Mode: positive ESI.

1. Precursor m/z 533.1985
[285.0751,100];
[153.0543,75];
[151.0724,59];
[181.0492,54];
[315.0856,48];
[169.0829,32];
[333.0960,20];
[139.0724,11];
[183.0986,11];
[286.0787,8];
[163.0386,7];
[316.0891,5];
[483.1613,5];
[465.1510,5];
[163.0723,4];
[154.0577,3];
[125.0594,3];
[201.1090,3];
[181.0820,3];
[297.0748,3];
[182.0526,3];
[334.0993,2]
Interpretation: Low-mass fragments fit 153.0543 C8H9O3+. No confident formula. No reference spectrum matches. Elutes at 210 s.

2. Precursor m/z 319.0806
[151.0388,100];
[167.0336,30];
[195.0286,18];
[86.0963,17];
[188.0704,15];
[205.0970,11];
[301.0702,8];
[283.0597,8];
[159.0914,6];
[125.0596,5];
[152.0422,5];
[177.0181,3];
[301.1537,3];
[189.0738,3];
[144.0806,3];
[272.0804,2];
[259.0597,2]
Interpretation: Low-mass fragments fit 125.0596 C7H9O2+, 86.0963 C5H12N+. Often a marker: 86.0963 (leucine or isoleucine immonium); isomers are possible. No confident formula. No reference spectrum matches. Elutes at 186 s.

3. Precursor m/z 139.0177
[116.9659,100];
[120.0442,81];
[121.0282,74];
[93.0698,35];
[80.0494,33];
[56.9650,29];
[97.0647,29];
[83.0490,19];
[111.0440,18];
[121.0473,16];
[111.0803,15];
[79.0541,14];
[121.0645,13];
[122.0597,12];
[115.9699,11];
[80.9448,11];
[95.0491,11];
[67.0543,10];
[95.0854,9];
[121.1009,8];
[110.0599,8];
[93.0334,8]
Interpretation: No confident formula. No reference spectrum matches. Elutes at 183 s.

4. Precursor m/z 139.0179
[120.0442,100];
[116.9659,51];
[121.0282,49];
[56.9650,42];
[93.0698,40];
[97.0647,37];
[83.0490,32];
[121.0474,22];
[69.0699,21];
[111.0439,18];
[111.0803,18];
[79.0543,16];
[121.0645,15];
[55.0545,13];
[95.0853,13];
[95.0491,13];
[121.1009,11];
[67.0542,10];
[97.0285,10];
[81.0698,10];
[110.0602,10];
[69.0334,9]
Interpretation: Reads as calcium adduct ion (CaC4H7N2O+). A better scan would help confirm this. (p = 0.77). Elutes at 227 s.

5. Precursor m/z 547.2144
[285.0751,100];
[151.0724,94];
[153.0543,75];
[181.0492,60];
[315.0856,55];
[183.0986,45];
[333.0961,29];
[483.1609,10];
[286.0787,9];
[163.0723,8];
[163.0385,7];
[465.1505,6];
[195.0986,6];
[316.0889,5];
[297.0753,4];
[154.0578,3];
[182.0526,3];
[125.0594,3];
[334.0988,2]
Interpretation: Tentative composition C26H36NaO11+. This ion alone may not settle the call. (p = 0.77). Elutes at 226 s.
Peak assignments: 333.0961: C17H17O7+; 315.0856: C17H15O6+; 297.0753: C17H13O5+; 285.0751: C16H13O5+; 195.0986: C9H16NaO3+; 183.0986: C8H16NaO3+; 181.0492: C9H9O4+; 163.0723: C8H12NaO2+; 163.0385: C9H7O3+; 153.0543: C8H9O3+; 151.0724: C7H12NaO2+

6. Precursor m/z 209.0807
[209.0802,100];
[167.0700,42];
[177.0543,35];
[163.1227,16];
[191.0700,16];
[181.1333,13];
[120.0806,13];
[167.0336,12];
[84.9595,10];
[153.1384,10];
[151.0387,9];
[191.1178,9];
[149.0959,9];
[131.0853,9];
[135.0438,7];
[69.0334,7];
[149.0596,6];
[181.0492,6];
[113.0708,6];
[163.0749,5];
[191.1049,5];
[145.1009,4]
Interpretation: Losses from the precursor: H2O to 191.0700, CH4O to 177.0543, C2H2O to 167.0700, C3H6 to 167.0336. Low-mass fragments fit 149.0959 C10H13O+, 131.0853 C10H11+, 113.0708 C5H9N2O+, 69.0334 C4H5O+. No confident formula. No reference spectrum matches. Elutes at 190 s.

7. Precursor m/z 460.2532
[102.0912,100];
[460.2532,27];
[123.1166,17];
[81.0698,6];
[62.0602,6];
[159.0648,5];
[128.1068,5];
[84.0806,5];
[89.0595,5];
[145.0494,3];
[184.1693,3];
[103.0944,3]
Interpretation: Tentative composition C22H38NO9+. A better scan would help confirm this. (p = 0.73). Elutes at 199 s.
Peak assignments: 460.2532: C22H38NO9+ (precursor); 159.0648: C7H11O4+; 128.1068: C7H14NO+; 123.1166: C9H15+; 102.0912: C5H12NO+; 89.0595: C4H9O2+; 84.0806: C5H10N+; 81.0698: C6H9+; 62.0602: C2H8NO+
Ranked candidates for C22H37NO9 [M+H]+: COC(=O)CCC(=O)OCCOC(=O)CCC(=O)OCCN1C(C)(C)CC(O)CC1(C)C (in silico) 0.11; something else 0.89

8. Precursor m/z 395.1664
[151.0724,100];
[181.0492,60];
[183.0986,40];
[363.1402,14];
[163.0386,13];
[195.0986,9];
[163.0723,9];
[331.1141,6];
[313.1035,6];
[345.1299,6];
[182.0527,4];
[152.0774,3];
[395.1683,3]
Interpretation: Ion C18H28NaO8+, likely [M+Na]+ of C18H28O8; structure open. A better scan would help confirm this. (p = 0.72). Elutes at 208 s.
Peak assignments: 395.1683: C18H28NaO8+ (precursor); 363.1402: C17H24NaO7+ (CH4O lost); 195.0986: C9H16NaO3+; 183.0986: C8H16NaO3+; 181.0492: C9H9O4+; 163.0723: C8H12NaO2+; 163.0386: C9H7O3+; 151.0724: C7H12NaO2+

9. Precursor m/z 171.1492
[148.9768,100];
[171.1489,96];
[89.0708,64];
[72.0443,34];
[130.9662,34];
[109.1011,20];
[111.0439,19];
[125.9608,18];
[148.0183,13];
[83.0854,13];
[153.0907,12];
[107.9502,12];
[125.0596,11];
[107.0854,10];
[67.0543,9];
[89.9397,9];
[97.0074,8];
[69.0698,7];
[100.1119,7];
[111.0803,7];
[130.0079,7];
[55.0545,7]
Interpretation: Tentative composition C9H19N2O+. Elutes at 228 s.

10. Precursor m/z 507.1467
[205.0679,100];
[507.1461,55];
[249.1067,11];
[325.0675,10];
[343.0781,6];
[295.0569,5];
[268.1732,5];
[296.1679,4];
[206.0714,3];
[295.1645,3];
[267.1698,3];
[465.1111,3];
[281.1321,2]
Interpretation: Ion C22H28NaO12+, likely [M+Na]+ of C22H28O12; structure open. (p = 0.71). Elutes at 211 s.
Peak assignments: 507.1461: C22H28NaO12+ (precursor); 343.0781: C16H16NaO7+ (C6H12O5 lost); 325.0675: C16H14NaO6+ (C6H14O6 lost); 295.0569: C15H12NaO5+; 205.0679: C6H14NaO6+

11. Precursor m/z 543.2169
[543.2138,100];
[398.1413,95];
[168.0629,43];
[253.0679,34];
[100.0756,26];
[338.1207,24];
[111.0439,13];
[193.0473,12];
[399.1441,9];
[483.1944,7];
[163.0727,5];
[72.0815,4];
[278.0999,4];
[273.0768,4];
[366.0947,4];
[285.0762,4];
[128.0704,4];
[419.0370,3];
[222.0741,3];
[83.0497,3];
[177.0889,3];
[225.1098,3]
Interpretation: Low-mass fragments fit 111.0439 C6H7O2+, 100.0756 C5H10NO+. No confident formula. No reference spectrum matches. Elutes at 230 s.

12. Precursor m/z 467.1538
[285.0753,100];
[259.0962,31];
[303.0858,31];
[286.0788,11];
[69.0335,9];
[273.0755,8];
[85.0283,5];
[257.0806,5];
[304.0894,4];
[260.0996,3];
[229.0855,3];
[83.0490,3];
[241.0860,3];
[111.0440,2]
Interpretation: Ion C22H27O11+, likely [M+H]+ of C22H26O11; structure open. Class: Benzene and substituted derivatives. (p = 0.86). Elutes at 227 s.
Peak assignments: 303.0858: C16H15O6+ (C6H12O5 lost); 285.0753: C16H13O5+ (C6H14O6 lost); 273.0755: C15H13O5+ (C7H14O6 lost); 259.0962: C15H15O4+; 257.0806: C15H13O4+; 85.0283: C4H5O2+; 69.0335: C4H5O+

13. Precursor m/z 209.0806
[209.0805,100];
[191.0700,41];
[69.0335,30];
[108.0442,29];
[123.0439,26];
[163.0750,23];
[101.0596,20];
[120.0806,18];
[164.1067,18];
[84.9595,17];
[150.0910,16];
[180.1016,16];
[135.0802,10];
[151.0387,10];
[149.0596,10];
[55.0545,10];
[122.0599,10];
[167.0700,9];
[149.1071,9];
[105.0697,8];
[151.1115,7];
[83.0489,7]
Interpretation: Losses from the precursor: H2O to 191.0700, CH2O2 to 163.0750, C2H4O2 to 149.0596, C2H2O3 to 135.0802. Low-mass fragments fit 135.0802 C9H11O+, 123.0439 C7H7O2+, 105.0697 C8H9+, 101.0596 C5H9O2+, 83.0489 C5H7O+, 69.0335 C4H5O+, 55.0545 C4H7+. No confident formula. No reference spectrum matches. Elutes at 226 s.

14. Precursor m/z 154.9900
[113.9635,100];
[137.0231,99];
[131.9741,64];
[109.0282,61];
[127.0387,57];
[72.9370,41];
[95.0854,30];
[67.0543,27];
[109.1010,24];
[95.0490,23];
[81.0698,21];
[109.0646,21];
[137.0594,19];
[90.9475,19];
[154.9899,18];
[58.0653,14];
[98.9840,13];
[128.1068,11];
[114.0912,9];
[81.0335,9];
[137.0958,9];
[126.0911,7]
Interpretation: Reads as iron adduct ion (FeC4H7N2O+). (p = 0.93). Elutes at 204 s.

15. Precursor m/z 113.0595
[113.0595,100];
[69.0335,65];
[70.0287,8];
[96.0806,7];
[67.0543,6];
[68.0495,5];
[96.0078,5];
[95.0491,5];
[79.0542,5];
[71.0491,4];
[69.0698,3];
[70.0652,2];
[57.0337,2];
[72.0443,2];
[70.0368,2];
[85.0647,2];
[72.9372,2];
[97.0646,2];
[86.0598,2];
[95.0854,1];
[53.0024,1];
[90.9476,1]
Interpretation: [M+H-H2O]+ of C6H10O3; best candidate, uncertain: (Hydroxyethyl)methacrylate, C=C(C)C(=O)OCCO. (p = 0.66). Elutes at 202 s.
Peak assignments: 113.0595: C6H9O2+ (precursor); 95.0491: C6H7O+ (H2O lost); 71.0491: C4H7O+ (C2H2O lost); 69.0698: C5H9+ (CO2 lost); 69.0335: C4H5O+ (C2H4O lost); 67.0543: C5H7+ (CH2O2 lost)
Ranked candidates for C6H10O3 [M+H-H2O]+: (Hydroxyethyl)methacrylate, C=C(C)C(=O)OCCO 0.66; something else 0.34

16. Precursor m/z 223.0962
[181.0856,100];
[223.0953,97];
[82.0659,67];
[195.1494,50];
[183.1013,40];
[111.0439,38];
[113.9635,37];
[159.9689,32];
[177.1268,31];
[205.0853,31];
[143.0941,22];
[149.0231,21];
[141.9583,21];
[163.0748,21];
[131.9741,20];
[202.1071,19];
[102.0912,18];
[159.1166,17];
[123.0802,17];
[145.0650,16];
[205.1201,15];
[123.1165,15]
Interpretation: Losses from the precursor: H2O to 205.0853, C2H2O to 181.0856, C2H4O2 to 163.0748. Low-mass fragments fit 123.0802 C8H11O+, 111.0439 C6H7O2+, 102.0912 C5H12NO+. No confident formula. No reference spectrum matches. Elutes at 190 s.

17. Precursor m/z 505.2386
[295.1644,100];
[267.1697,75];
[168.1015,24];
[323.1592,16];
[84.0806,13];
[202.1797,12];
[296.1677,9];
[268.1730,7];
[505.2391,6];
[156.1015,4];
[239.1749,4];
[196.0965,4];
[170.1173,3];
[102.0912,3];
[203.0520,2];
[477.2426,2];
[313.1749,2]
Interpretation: Low-mass fragments fit 84.0806 C5H10N+. Candidate ion formulas, none certain: C23H41N2O6S2+ (score 0.50, explains 98%). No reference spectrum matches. Elutes at 224 s.

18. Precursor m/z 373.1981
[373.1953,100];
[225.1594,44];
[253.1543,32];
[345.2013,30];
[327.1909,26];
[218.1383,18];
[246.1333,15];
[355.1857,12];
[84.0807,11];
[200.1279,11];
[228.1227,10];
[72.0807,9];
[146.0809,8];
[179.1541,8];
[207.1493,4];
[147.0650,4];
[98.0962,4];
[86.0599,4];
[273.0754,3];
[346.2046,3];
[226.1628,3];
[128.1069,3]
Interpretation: Ion C17H29N2O7+, likely [M+H]+ of C17H28N2O7; structure open. (p = 0.84). Elutes at 220 s.
Peak assignments: 373.1953: C17H29N2O7+ (precursor); 355.1857: C17H27N2O6+ (H2O lost); 345.2013: C16H29N2O6+ (CO lost); 327.1909: C16H27N2O5+ (CH2O2 lost); 253.1543: C13H21N2O3+ (C4H8O4 lost); 246.1333: C11H20NO5+ (C6H9NO2 lost); 228.1227: C11H18NO4+ (C6H11NO3 lost); 225.1594: C12H21N2O2+ (C5H8O5 lost); 218.1383: C10H20NO4+ (C7H9NO3 lost); 207.1493: C12H19N2O+ (C5H10O6 lost); 200.1279: C10H18NO3+ (C7H11NO4 lost); 179.1541: C11H19N2+ (C6H10O7 lost); 147.0650: C6H11O4+; 146.0809: C6H12NO3+; 128.1069: C7H14NO+; 98.0962: C6H12N+; 86.0599: C4H8NO+; 84.0807: C5H10N+; 72.0807: C4H10N+

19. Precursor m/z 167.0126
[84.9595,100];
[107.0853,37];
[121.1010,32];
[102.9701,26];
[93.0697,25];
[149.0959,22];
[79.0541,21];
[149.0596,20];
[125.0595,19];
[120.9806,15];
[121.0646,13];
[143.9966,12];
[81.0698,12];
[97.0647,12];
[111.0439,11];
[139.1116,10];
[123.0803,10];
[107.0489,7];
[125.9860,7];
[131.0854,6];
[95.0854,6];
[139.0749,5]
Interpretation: Reads as inorganic or metal-containing ion. A better scan would help confirm this. (p = 0.78). Elutes at 208 s.

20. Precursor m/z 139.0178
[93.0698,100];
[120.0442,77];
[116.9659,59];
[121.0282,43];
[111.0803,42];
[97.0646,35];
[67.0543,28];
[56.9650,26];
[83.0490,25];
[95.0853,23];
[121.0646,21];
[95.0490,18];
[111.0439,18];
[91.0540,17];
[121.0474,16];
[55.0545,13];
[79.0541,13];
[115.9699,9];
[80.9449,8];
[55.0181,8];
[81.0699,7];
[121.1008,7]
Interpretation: Low-mass fragments fit 55.0545 C4H7+. No confident formula. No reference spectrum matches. Elutes at 201 s.

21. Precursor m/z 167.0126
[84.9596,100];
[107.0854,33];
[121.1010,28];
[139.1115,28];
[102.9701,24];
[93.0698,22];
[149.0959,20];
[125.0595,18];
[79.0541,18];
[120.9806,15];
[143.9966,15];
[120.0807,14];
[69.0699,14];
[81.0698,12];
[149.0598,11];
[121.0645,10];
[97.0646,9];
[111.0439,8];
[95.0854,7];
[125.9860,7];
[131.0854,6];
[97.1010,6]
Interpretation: Reads as inorganic or metal-containing ion. A better scan would help confirm this. (p = 0.78). Elutes at 226 s.

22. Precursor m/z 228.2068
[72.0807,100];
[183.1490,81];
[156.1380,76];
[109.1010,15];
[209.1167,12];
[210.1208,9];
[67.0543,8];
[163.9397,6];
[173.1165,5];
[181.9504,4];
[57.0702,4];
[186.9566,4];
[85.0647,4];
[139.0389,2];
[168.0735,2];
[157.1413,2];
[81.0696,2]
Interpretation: Ion formula C12H26N3O+; adduct and structure open. A better scan would help confirm this. (p = 0.94). Elutes at 212 s.
Peak assignments: 183.1490: C10H19N2O+ (C2H7N lost); 156.1380: C9H18NO+ (C3H8N2 lost); 109.1010: C8H13+ (C4H13N3O lost); 72.0807: C4H10N+ (C8H16N2O lost); 67.0543: C5H7+ (C7H19N3O lost); 57.0702: C4H9+ (C8H17N3O lost)

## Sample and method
Sample origin: Alternaria
MS platform: Q Exactive
Preparation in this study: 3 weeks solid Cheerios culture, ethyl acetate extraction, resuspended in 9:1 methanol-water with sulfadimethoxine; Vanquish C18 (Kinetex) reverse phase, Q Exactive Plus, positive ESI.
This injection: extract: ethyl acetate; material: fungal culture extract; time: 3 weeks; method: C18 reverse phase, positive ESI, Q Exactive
Data set: Chemical and Genetic Fungal Diversity
Keywords: LCMS, ALTERNARIA
